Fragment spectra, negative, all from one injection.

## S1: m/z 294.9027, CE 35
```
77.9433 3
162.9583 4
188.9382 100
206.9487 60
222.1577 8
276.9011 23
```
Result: Reads as inorganic or metal-containing ion. The spectrum may be mixed. Retention time: 18.8 min.

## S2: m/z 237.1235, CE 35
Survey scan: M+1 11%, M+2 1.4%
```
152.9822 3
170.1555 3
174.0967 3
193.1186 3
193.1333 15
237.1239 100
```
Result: Tentative composition C12H17N2O3-. This scan alone may not settle the call. Retention time: 18.9 min.

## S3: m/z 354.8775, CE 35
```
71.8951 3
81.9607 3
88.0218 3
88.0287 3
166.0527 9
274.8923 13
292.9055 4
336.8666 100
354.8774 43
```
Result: Reads as inorganic or metal-containing ion. Retention time: 19.1 min.

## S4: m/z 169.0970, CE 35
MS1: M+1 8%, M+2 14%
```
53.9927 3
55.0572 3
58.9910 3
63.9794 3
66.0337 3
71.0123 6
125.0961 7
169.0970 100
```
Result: Tentative composition C8H13N2O2-. This spectrum alone may not be enough to confirm it. Retention time: 18.9 min.

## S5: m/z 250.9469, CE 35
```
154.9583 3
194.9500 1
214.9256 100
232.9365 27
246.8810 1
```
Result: Reads as inorganic or metal-containing ion. Retention time: 18.8 min.

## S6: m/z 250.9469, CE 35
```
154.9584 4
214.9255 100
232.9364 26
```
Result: Reads as inorganic or metal-containing ion. Retention time: 19.2 min.

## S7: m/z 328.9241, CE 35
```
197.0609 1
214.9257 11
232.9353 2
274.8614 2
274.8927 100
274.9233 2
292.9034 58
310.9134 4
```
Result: Reads as inorganic or metal-containing ion. Retention time: 18.8 min.

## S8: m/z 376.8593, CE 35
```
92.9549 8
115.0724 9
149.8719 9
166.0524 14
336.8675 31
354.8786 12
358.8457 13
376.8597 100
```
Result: Reads as inorganic or metal-containing ion. Retention time: 19.0 min.

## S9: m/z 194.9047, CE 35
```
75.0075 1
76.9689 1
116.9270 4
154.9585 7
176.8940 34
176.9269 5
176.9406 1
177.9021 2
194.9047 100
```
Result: Reads as inorganic or metal-containing ion. Retention time: 19.0 min.

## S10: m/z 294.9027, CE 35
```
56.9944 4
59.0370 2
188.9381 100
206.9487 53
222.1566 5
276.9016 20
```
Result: Reads as inorganic or metal-containing ion. The spectrum may be mixed. Retention time: 19.2 min.

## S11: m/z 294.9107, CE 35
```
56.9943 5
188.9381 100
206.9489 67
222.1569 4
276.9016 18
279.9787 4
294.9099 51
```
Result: Reads as inorganic or metal-containing ion. The spectrum may be mixed. Retention time: 18.9 min.

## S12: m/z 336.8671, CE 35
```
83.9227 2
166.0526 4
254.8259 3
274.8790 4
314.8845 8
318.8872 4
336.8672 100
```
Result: Reads as inorganic or metal-containing ion. This scan alone may not settle the call. Retention time: 18.9 min.

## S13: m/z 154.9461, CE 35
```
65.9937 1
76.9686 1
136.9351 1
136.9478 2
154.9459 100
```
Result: Reads as inorganic or metal-containing ion. This scan alone may not settle the call. Retention time: 18.8 min.

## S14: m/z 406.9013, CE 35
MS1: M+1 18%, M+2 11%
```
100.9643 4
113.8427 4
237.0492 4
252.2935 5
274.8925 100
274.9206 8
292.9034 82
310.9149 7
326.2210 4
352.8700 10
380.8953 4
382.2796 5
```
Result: Reads as inorganic or metal-containing ion. Retention time: 19.1 min.

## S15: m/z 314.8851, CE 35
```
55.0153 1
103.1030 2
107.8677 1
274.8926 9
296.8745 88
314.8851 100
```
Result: Reads as inorganic or metal-containing ion. Retention time: 18.8 min.

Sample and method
Organism or sample type: Mus musculus
MS platform: Thermo Q Exactive Orbitrap
Study design: Atlas of fetal mouse metabolism during mid-to-late gestation in normal and diabetic (Akita) pregnancy using 13C-glucose infusion. Fetal tissues were harvested at several embryonic days and infusion time points. This dataset covers placenta samples from wild type and Akita dams.
Material: placenta
Method: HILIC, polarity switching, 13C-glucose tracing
Genotype: wild type
Run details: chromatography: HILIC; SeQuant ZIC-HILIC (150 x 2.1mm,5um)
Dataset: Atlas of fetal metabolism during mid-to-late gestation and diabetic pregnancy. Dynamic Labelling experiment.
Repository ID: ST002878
